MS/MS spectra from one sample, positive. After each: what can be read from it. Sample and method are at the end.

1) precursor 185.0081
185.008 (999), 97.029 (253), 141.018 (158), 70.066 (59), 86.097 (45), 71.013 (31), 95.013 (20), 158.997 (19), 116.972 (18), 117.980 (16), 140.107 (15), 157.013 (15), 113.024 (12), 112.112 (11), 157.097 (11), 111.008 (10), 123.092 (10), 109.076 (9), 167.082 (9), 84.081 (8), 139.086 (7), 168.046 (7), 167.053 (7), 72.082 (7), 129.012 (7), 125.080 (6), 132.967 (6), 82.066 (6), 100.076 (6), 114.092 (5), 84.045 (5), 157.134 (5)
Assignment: Precursor loses CO2 to 141.018. Low-mass fragments fit 97.029 C5H5O2+, 95.013 C5H3O2+. Retention time: 6.8 min.

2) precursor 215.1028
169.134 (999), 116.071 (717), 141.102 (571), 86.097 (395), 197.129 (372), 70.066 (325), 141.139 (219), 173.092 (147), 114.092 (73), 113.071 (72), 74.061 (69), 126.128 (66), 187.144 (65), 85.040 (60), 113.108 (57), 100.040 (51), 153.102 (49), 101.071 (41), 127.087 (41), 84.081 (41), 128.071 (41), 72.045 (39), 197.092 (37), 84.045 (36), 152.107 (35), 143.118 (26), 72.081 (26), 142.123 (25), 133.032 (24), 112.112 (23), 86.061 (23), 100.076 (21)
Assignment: C9H15N2O4+; most likely C9H14N2O4 as [M+H]+. No structure assigned. Retention time: 6.7 min.
Fragment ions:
- 173.092 C7H13N2O3+
- 153.102 C8H13N2O+
- 141.102 C7H13N2O+
- 128.071 C6H10NO2+
- 127.087 C6H11N2O+
- 116.071 C5H10NO2+
- 114.092 C6H12NO+
- 113.108 C6H13N2+
- 113.071 C5H9N2O+
- 101.071 C4H9N2O+
- 100.040 C4H6NO2+
- 86.097 C5H12N+
- 85.040 C3H5N2O+
- 84.081 C5H10N+
- 74.061 C3H8NO+
- 70.066 C4H8N+
Chance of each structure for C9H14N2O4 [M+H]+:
- 1-(2-acetamidoacetyl)pyrrolidine-2-carboxylic acid, CC(=O)NCC(=O)N1CCCC1C(=O)O: 0.39
- other: 0.61

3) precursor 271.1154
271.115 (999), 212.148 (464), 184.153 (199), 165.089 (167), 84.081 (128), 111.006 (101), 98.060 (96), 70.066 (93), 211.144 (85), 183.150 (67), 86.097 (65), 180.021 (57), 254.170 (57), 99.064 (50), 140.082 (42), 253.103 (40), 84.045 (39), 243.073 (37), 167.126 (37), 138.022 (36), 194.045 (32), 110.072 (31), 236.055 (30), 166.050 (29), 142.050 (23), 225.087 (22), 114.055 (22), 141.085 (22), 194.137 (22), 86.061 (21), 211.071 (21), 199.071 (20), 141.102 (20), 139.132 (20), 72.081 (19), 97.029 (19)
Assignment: Low-mass fragments fit 140.082 C6H10N3O+, 110.072 C5H8N3+, 98.060 C5H8NO+, 86.097 C5H12N+, 84.081 C5H10N+, 84.045 C4H6NO+. Commonly read as 84.081 (lysine or pipecolate immonium), though other structures fit. Retention time: 6.9 min.

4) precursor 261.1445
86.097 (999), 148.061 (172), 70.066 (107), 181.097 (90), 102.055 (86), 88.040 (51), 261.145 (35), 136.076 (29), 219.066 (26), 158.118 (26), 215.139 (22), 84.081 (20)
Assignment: Tentatively 2-[[(2S)-2-aminohexanoyl]amino]pentanedioic acid, CCCCC(N)C(=O)NC(CCC(=O)O)C(=O)O or a related isomer (C11H20N2O5, [M+H]+). Likely class: Carboxylic acids and derivatives. Retention time: 6.5 min.
Fragment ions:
- 261.145 C11H21N2O5+ (precursor)
- 181.097 C9H13N2O2+
- 148.061 C5H10NO4+
- 102.055 C4H8NO2+
- 88.040 C3H6NO2+
- 86.097 C5H12N+
- 70.066 C4H8N+

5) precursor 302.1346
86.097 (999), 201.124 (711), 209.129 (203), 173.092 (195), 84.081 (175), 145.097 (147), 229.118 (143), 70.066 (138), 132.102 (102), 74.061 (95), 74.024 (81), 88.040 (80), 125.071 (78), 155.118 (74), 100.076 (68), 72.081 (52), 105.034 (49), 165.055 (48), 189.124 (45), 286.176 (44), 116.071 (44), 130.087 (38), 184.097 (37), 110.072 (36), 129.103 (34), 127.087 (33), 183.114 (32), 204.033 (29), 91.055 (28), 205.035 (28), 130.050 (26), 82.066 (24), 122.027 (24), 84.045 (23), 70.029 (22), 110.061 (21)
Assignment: Ranked ion formulas (unconfirmed): C12H20N3O6+ 0.76. The first would be C12H19N3O6 as [M+H]+. If C12H20N3O6+: peaks explained: 229.118 C10H17N2O4+, 209.129 C11H17N2O2+, 201.124 C9H17N2O3+, 189.124 C8H17N2O3+, 173.092 C7H13N2O3+, 165.055 C9H9O3+, 155.118 C8H15N2O+, 145.097 C6H13N2O2+, 132.102 C6H14NO2+, 125.071 C6H9N2O+, 116.071 C5H10NO2+, 105.034 C7H5O+, 100.076 C5H10NO+, 88.040 C3H6NO2+, 86.097 C5H12N+, 84.081 C5H10N+, 74.061 C3H8NO+, 74.024 C2H4NO2+, 72.081 C4H10N+, 70.066 C4H8N+. Precursor loses C5H7NO3 to 173.092. Retention time: 6.6 min.

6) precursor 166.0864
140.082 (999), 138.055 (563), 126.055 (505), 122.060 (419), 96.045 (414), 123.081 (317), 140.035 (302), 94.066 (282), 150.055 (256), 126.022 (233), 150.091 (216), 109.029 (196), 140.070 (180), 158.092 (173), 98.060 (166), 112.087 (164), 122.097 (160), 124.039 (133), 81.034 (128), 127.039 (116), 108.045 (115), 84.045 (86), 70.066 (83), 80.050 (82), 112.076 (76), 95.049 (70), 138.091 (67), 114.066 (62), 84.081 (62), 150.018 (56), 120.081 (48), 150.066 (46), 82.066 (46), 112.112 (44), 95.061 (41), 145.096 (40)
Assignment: Ion formula C9H12NO2+; adduct and structure open. Possibly formed in the source. Retention time: 6.8 min.
Fragment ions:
- 150.055 C8H8NO2+
- 140.070 C7H10NO2+
- 138.091 C8H12NO+
- 138.055 C7H8NO2+
- 126.055 C6H8NO2+
- 124.039 C6H6NO2+
- 123.081 C8H11O+
- 122.097 C8H12N+
- 122.060 C7H8NO+
- 120.081 C8H10N+
- 112.076 C6H10NO+
- 109.029 C6H5O2+
- 108.045 C6H6NO+
- 98.060 C5H8NO+
- 96.045 C5H6NO+
- 95.049 C6H7O+
- 94.066 C6H8N+
- 84.081 C5H10N+
- 84.045 C4H6NO+
- 82.066 C5H8N+
- 81.034 C5H5O+
- 80.050 C5H6N+
- 70.066 C4H8N+

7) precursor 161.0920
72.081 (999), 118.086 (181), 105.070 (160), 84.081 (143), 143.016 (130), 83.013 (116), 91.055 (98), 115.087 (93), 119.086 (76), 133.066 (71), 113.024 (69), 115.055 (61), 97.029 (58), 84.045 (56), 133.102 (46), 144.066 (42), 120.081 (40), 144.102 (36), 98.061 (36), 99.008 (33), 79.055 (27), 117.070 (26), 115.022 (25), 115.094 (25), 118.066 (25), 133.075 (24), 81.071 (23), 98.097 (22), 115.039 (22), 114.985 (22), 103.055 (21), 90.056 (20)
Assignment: [M+H]+ of C6H12N2O3; best candidate, uncertain: N-carbamoyl-valine, CC(C)C(NC(N)=O)C(=O)O. A better scan would help confirm this. Retention time: 6.8 min.
Fragment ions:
- 144.066 C6H10NO3+
- 118.086 C5H12NO2+
- 115.087 C5H11N2O+
- 97.029 C5H5O2+
- 84.081 C5H10N+
- 84.045 C4H6NO+
- 83.013 C4H3O2+
- 72.081 C4H10N+
Chance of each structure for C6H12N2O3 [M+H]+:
- N-carbamoyl-valine, CC(C)C(NC(N)=O)C(=O)O: 0.56
- other: 0.44

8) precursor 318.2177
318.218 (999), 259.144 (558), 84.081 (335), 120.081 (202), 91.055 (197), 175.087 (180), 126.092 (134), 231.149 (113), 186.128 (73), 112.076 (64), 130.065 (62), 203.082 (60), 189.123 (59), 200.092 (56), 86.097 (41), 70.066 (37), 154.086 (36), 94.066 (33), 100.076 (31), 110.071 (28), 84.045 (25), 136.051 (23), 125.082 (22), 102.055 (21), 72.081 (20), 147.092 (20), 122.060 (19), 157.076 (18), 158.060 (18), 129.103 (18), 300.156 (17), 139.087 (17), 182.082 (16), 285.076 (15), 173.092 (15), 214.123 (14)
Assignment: Ranked ion formulas (unconfirmed): C18H28N3O2+ 0.57. The first would be C18H27N3O2 as [M+H]+. If C18H28N3O2+: fragment formulas: 259.144 C15H19N2O2+, 231.149 C14H19N2O+, 203.082 C11H11N2O2+, 186.128 C13H16N+, 175.087 C10H11N2O+, 154.086 C8H12NO2+, 136.051 C6H6N3O+, 130.065 C9H8N+, 126.092 C7H12NO+, 120.081 C8H10N+, 112.076 C6H10NO+, 110.071 C5H8N3+, 100.076 C5H10NO+, 94.066 C6H8N+, 91.055 C7H7+, 86.097 C5H12N+, 84.081 C5H10N+, 84.045 C4H6NO+, 70.066 C4H8N+. Precursor loses C3H9N to 259.144. Retention time: 6.9 min.

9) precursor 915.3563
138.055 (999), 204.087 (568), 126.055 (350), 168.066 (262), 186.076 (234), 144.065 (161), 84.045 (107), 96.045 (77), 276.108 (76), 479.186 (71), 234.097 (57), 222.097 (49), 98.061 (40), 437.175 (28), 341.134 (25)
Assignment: Best ion formula, uncertain: C36H59N4O23+. Retention time: 6.5 min.
Fragment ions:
- 276.108 C11H18NO7+
- 234.097 C9H16NO6+
- 222.097 C8H16NO6+
- 204.087 C8H14NO5+
- 186.076 C8H12NO4+
- 168.066 C8H10NO3+
- 144.065 C6H10NO3+
- 138.055 C7H8NO2+
- 126.055 C6H8NO2+
- 96.045 C5H6NO+
- 84.045 C4H6NO+

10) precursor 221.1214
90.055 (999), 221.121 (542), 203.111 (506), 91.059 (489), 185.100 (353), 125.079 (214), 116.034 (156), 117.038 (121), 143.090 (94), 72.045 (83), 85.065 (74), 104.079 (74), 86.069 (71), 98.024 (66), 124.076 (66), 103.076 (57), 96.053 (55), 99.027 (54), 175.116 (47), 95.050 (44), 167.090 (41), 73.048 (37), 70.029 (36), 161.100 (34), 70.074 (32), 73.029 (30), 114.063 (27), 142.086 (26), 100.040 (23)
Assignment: Ion formula C9H18NO5+; adduct and structure open. The selected precursor is its M+1 isotope peak. Retention time: 6.7 min.

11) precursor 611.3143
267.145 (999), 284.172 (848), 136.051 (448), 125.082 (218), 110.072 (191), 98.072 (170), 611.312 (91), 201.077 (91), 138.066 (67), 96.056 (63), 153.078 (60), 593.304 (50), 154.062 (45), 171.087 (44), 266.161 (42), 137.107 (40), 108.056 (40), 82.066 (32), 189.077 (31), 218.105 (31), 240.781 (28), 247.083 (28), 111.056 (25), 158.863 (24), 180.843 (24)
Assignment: Ranked ion formulas (unconfirmed): C26H43N8O9+ 0.14. Low-mass fragments fit 153.078 C6H9N4O+, 138.066 C6H8N3O+, 125.082 C5H9N4+, 110.072 C5H8N3+, 98.072 C4H8N3+, 96.056 C4H6N3+. Commonly read as 110.072 (histidine immonium), though other structures fit. Retention time: 6.8 min.

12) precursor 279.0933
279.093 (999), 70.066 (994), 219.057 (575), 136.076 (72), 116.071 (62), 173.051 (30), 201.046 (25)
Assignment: Low-mass fragments fit 136.076 C8H10NO+, 70.066 C4H8N+. Commonly read as 70.066 (proline immonium), though other structures fit. Retention time: 6.7 min.

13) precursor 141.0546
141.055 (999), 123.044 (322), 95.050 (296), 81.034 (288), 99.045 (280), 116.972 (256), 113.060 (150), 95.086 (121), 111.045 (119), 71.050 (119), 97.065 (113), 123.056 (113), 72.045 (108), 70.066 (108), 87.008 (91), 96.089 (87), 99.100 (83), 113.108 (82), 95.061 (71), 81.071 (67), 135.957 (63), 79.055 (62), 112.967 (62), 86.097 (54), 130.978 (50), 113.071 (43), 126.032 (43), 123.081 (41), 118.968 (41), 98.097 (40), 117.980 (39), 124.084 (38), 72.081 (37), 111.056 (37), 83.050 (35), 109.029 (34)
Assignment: Precursor loses H2O to 123.044, C2H2O to 99.045, CH2O2 to 95.050, C2H4O2 to 81.034. Low-mass fragments fit 123.044 C7H7O2+, 113.060 C6H9O2+, 111.056 C5H7N2O+, 111.045 C6H7O2+, 109.029 C6H5O2+, 99.045 C5H7O2+, 97.065 C6H9O+, 95.061 C5H7N2+, 95.050 C6H7O+, 87.008 C3H3O3+, 83.050 C5H7O+, 81.071 C6H9+, 81.034 C5H5O+, 79.055 C6H7+, 71.050 C4H7O+. Retention time: 6.6 min.

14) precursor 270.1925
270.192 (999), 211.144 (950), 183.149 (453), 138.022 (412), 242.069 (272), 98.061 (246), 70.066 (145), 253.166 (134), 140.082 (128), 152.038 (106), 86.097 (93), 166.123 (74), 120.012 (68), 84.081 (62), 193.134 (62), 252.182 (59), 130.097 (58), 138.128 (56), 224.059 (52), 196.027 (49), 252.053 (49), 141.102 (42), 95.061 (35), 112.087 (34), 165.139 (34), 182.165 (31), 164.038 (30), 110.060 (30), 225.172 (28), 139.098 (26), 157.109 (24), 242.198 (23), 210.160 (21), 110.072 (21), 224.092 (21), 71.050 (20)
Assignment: C12H24N5O2+; most likely C12H23N5O2 as [M+H]+. No structure assigned. Likely class: Carboxylic acids and derivatives. Retention time: 6.8 min.
Fragment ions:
- 270.192 C12H24N5O2+ (precursor)
- 253.166 C12H21N4O2+
- 252.182 C12H22N5O+
- 211.144 C11H19N2O2+
- 193.134 C11H17N2O+
- 183.149 C10H19N2O+
- 166.123 C10H16NO+
- 141.102 C7H13N2O+
- 140.082 C6H10N3O+
- 138.128 C9H16N+
- 130.097 C5H12N3O+
- 98.061 C5H8NO+
- 86.097 C5H12N+
- 84.081 C5H10N+
- 70.066 C4H8N+
Chance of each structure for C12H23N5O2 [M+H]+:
- cyclo(L-Leu-Arg), CC(C)CC1NC(=O)C(CCCNC(=N)N)NC1=O: 0.38
- CCC(C)C1NC(=O)C(CCCNC(=N)N)NC1=O (in silico): 0.05
- other: 0.57

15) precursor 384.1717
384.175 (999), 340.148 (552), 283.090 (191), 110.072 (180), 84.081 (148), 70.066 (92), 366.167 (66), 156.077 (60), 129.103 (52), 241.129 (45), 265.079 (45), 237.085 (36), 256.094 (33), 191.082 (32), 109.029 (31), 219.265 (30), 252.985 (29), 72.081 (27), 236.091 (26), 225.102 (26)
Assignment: Low-mass fragments fit 156.077 C6H10N3O2+, 129.103 C6H13N2O+, 110.072 C5H8N3+, 109.029 C6H5O2+, 84.081 C5H10N+, 70.066 C4H8N+. Commonly read as 110.072 (histidine immonium), 84.081 (lysine or pipecolate immonium), 70.066 (proline immonium), though other structures fit. Retention time: 6.6 min.

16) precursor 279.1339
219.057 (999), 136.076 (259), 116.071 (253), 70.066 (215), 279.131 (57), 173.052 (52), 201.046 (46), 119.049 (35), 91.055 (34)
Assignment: Best ion formula, uncertain: C14H19N2O4+. Retention time: 6.8 min.

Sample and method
Organism: Streptomyces cattleya
MS platform: Q Exactive
Sample: medium: R5A; extract: PBS; genotype: wild type
Title: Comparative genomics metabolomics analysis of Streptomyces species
